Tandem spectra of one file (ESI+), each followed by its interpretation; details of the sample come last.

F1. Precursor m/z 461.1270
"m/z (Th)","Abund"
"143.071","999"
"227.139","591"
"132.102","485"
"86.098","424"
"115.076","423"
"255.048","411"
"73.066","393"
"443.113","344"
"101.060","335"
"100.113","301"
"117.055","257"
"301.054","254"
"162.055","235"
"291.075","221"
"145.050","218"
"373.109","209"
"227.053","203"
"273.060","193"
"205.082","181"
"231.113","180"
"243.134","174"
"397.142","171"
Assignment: By mass alone: 132.102 C6H14NO2+, 117.055 C5H9O3+, 115.076 C6H11O2+, 101.060 C5H9O2+, 100.113 C6H14N+. Eluted at 178 s.

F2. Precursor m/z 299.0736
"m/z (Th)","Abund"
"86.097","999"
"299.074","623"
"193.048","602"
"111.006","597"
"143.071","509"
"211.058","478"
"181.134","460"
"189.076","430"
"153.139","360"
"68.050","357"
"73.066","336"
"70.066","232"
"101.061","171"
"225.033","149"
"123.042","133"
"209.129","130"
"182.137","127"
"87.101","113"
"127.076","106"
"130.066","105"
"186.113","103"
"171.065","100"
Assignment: Losses from the precursor: C6H8O6 to 123.042. By mass alone: 127.076 C7H11O2+, 101.061 C5H9O2+, 86.097 C5H12N+. Commonly read as 86.097 (leucine or isoleucine immonium), though other structures fit. Eluted at 186 s.

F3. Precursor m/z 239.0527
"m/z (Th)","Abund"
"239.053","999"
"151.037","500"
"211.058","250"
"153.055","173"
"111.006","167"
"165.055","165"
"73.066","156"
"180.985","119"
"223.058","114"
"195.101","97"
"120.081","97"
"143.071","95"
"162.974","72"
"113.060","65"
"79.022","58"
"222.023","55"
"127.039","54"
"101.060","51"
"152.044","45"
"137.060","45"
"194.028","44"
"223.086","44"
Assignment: Tentative formulas, best first: C9H12NaO6+ (score 0.10, explains 61%). Losses from the precursor: CO to 211.058. By mass alone: 113.060 C6H9O2+, 101.060 C5H9O2+. Eluted at 187 s.

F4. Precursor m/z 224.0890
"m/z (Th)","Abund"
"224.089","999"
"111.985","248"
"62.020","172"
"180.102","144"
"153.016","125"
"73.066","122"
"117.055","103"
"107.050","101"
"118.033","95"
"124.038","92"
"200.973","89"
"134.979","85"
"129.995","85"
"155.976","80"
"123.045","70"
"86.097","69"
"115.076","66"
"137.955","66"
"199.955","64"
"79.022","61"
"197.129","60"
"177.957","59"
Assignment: By mass alone: 117.055 C5H9O3+, 115.076 C6H11O2+, 86.097 C5H12N+. Commonly read as 86.097 (leucine or isoleucine immonium), though other structures fit. Eluted at 186 s.

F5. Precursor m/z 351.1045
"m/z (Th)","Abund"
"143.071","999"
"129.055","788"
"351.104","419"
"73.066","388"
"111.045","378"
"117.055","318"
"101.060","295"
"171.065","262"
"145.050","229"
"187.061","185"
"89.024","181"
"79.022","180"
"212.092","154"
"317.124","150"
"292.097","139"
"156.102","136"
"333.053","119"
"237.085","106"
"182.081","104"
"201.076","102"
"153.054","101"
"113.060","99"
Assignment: Ion C15H20NaO8+, likely [M+Na]+ of C15H20O8; structure open. A better scan would help confirm this. Estimated probability 0.72. Eluted at 184 s.
Assigned peaks: 73.066 C4H9O+; 89.024 C3H5O3+; 101.060 C5H9O2+; 111.045 C6H7O2+; 113.060 C6H9O2+; 117.055 C5H9O3+; 129.055 C6H9O3+; 145.050 C6H9O4+; 153.054 C8H9O3+; 171.065 C8H11O4+; 187.061 C8H11O5+; 201.076 C9H13O5+; 351.104 precursor

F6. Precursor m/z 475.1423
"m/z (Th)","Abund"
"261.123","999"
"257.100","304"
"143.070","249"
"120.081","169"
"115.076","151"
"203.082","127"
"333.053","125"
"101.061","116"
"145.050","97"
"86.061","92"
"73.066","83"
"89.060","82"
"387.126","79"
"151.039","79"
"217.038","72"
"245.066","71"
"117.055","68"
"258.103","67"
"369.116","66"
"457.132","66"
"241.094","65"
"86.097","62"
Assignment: By mass alone: 120.081 C8H10N+, 117.055 C5H9O3+, 115.076 C6H11O2+, 101.061 C5H9O2+, 89.060 C4H9O2+, 86.097 C5H12N+, 86.061 C4H8NO+, 73.066 C4H9O+. Commonly read as 120.081 (phenylalanine immonium), though other structures fit. Eluted at 187 s.

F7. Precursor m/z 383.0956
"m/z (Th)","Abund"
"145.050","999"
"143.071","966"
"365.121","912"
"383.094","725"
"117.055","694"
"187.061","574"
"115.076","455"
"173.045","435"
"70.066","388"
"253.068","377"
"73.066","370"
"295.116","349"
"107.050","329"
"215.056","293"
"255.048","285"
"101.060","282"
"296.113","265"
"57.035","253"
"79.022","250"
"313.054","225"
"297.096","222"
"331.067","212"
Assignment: Losses from the precursor: C3H2O3 to 297.096. By mass alone: 117.055 C5H9O3+, 115.076 C6H11O2+, 107.050 C7H7O+, 101.060 C5H9O2+. Eluted at 186 s.

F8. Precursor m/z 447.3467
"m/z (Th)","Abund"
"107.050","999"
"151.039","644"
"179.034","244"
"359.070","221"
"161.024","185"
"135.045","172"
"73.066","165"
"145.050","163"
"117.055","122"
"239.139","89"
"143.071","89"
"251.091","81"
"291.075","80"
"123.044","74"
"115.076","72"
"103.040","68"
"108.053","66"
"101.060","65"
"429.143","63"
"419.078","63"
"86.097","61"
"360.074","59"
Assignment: Ion formula probably C28H47O4+. Estimated probability 0.65. Eluted at 185 s.
Assigned peaks: 73.066 C4H9O+; 101.060 C5H9O2+; 103.040 C4H7O3+; 107.050 C7H7O+; 115.076 C6H11O2+; 117.055 C5H9O3+; 123.044 C7H7O2+; 135.045 C8H7O2+; 145.050 C6H9O4+; 151.039 C8H7O3+; 161.024 C9H5O3+; 179.034 C9H7O4+

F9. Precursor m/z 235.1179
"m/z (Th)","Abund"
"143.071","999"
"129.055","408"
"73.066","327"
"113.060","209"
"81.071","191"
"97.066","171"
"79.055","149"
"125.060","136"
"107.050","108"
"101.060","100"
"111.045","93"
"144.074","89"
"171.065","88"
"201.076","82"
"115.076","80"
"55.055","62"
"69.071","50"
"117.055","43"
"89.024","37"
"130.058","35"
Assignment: Ion formula probably C10H19O6+. Estimated probability 0.67. Eluted at 178 s.
Assigned peaks: 55.055 C4H7+; 69.071 C5H9+; 73.066 C4H9O+; 79.055 C6H7+; 81.071 C6H9+; 97.066 C6H9O+; 101.060 C5H9O2+; 107.050 C7H7O+; 111.045 C6H7O2+; 113.060 C6H9O2+; 115.076 C6H11O2+; 117.055 C5H9O3+; 125.060 C7H9O2+; 129.055 C6H9O3+; 171.065 C8H11O4+ (C2H8O2 lost); 201.076 C9H13O5+ (CH6O lost)

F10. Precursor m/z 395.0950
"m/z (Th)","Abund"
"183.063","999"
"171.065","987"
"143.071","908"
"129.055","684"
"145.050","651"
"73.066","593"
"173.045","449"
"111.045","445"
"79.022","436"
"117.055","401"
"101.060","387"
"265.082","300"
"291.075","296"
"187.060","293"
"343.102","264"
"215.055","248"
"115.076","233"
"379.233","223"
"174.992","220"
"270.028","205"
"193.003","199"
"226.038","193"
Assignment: By mass alone: 129.055 C6H9O3+, 117.055 C5H9O3+, 115.076 C6H11O2+, 111.045 C6H7O2+, 101.060 C5H9O2+. Eluted at 184 s.

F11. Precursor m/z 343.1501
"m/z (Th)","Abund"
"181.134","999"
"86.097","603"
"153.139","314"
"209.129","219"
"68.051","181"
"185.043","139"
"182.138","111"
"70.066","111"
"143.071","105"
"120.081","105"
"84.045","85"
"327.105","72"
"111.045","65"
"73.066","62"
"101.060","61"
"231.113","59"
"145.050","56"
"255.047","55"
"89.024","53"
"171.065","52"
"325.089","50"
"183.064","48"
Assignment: Tentative formulas, best first: C15H23N2O7+ (score 0.28, explains 70%). By mass alone: 153.139 C9H17N2+, 120.081 C8H10N+, 111.045 C6H7O2+, 101.060 C5H9O2+, 89.024 C3H5O3+, 86.097 C5H12N+, 84.045 C4H6NO+. Commonly read as 86.097 (leucine or isoleucine immonium), though other structures fit. Eluted at 183 s.

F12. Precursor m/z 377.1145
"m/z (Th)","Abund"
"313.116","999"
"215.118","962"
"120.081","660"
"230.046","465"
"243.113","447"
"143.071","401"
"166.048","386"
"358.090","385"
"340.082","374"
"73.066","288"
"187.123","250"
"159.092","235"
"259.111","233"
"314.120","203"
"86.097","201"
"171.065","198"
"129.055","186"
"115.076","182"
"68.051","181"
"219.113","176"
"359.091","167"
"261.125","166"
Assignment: By mass alone: 159.092 C10H11N2+, 129.055 C6H9O3+, 120.081 C8H10N+, 115.076 C6H11O2+, 86.097 C5H12N+. Commonly read as 159.092 (tryptophan immonium), 120.081 (phenylalanine immonium), 86.097 (leucine or isoleucine immonium), though other structures fit. Eluted at 185 s.

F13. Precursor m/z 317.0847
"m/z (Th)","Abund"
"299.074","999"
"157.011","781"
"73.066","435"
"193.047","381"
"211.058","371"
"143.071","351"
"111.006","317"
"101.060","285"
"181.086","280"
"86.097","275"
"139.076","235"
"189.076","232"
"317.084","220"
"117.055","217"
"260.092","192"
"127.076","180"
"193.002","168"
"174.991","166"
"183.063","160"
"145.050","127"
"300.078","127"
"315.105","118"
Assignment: By mass alone: 127.076 C7H11O2+, 117.055 C5H9O3+, 101.060 C5H9O2+, 86.097 C5H12N+. Commonly read as 86.097 (leucine or isoleucine immonium), though other structures fit. Eluted at 183 s.

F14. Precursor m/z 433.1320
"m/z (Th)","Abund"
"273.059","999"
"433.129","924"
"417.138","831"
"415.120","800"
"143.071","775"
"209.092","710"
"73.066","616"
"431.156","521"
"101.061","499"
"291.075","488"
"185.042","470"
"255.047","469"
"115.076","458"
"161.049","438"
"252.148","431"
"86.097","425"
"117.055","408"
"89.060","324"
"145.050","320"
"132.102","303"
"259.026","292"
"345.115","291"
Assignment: By mass alone: 132.102 C6H14NO2+, 117.055 C5H9O3+, 115.076 C6H11O2+, 101.061 C5H9O2+, 89.060 C4H9O2+, 86.097 C5H12N+. Commonly read as 89.060 (polyethylene glycol unit), 86.097 (leucine or isoleucine immonium), though other structures fit. Eluted at 179 s.

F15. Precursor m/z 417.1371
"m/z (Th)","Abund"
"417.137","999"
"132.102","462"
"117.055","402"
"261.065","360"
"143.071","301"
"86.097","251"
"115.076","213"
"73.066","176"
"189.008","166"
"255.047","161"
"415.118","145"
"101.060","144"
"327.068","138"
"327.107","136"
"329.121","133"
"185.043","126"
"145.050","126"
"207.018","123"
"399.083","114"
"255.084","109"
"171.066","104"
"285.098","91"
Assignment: Losses from the precursor: C6H10O5 to 255.084. By mass alone: 171.066 C8H11O4+, 132.102 C6H14NO2+, 117.055 C5H9O3+, 115.076 C6H11O2+, 101.060 C5H9O2+, 86.097 C5H12N+. Commonly read as 86.097 (leucine or isoleucine immonium), though other structures fit. Eluted at 181 s.

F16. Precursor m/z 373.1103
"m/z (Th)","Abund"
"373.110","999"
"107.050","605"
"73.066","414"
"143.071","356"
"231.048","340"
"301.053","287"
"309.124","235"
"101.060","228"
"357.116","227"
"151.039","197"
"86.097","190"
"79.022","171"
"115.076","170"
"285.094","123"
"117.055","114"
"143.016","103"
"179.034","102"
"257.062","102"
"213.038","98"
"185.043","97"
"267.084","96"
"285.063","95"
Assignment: By mass alone: 117.055 C5H9O3+, 115.076 C6H11O2+, 107.050 C7H7O+, 101.060 C5H9O2+, 86.097 C5H12N+. Commonly read as 86.097 (leucine or isoleucine immonium), though other structures fit. Eluted at 185 s.

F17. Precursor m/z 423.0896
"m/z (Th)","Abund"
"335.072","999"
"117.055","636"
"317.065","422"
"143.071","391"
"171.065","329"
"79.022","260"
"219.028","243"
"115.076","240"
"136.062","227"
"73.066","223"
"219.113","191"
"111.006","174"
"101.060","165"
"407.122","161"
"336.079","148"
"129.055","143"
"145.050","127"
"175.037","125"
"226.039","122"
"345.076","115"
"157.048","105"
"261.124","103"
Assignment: Ion formula probably C17H20NaO11+. Estimated probability 0.56. Eluted at 185 s.
Assigned peaks: 73.066 C4H9O+; 101.060 C5H9O2+; 111.006 C3H4NaO3+; 115.076 C6H11O2+; 117.055 C5H9O3+; 129.055 C6H9O3+; 145.050 C6H9O4+; 157.048 C5H10NaO4+; 171.065 C8H11O4+; 175.037 C8H8NaO3+; 219.028 C9H8NaO5+; 317.065 C14H14NaO7+

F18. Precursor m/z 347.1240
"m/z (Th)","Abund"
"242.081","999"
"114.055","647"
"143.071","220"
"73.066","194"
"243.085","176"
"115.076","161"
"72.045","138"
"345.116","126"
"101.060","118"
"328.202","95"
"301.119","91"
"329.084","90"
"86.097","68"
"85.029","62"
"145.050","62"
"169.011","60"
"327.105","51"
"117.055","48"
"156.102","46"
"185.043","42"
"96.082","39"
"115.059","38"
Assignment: Tentative formulas, best first: C17H19N2O6+ (score 0.82, explains 61%). The first would be C17H18N2O6 as [M+H]+. Assuming C17H19N2O6+: main product ions: 301.119 C16H17N2O4+, 242.081 C14H12NO3+, 156.102 C8H14NO2+, 145.050 C6H9O4+, 117.055 C5H9O3+, 115.076 C6H11O2+, 114.055 C5H8NO2+, 101.060 C5H9O2+, 86.097 C5H12N+, 85.029 C4H5O2+, 73.066 C4H9O+, 72.045 C3H6NO+. Eluted at 183 s.

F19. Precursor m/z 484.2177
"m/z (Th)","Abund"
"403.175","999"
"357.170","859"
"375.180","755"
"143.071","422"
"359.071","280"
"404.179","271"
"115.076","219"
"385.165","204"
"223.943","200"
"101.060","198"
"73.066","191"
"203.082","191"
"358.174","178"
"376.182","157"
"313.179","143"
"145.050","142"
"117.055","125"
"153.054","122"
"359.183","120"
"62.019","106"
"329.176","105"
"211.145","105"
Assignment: By mass alone: 117.055 C5H9O3+, 115.076 C6H11O2+, 101.060 C5H9O2+. Eluted at 186 s.

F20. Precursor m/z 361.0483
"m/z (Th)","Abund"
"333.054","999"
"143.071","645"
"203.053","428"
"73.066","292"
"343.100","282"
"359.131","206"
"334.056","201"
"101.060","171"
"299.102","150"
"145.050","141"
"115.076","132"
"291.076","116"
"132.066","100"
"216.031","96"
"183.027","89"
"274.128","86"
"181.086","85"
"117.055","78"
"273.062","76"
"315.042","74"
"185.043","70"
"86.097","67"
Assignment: Ion formula probably C16H13N2O6S+. Eluted at 185 s.

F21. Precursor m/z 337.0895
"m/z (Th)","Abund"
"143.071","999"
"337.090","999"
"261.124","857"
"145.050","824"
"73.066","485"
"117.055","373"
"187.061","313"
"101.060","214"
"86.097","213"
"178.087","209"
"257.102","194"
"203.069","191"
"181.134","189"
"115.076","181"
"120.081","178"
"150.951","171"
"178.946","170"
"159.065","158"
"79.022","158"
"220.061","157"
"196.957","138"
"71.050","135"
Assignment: By mass alone: 120.081 C8H10N+, 117.055 C5H9O3+, 115.076 C6H11O2+, 101.060 C5H9O2+, 86.097 C5H12N+. Commonly read as 120.081 (phenylalanine immonium), 86.097 (leucine or isoleucine immonium), though other structures fit. Eluted at 182 s.

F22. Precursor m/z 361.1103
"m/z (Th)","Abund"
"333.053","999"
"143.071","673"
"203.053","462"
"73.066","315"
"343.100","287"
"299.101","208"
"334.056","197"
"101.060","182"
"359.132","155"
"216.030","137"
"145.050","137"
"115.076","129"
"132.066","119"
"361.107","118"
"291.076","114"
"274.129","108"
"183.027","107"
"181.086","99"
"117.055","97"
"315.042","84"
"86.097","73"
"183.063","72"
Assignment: Losses from the precursor: H2O to 343.100. By mass alone: 132.066 C5H10NO3+, 117.055 C5H9O3+, 115.076 C6H11O2+, 101.060 C5H9O2+, 86.097 C5H12N+. Eluted at 185 s.

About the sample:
Species: Fusarium fujikuroi
MS platform: Q Exactive
Material: culture extract
Treatment: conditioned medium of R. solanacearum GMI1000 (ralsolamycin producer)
Medium: high-nitrogen ICI medium (60 mM NH4NO3)
Study: Fusarium
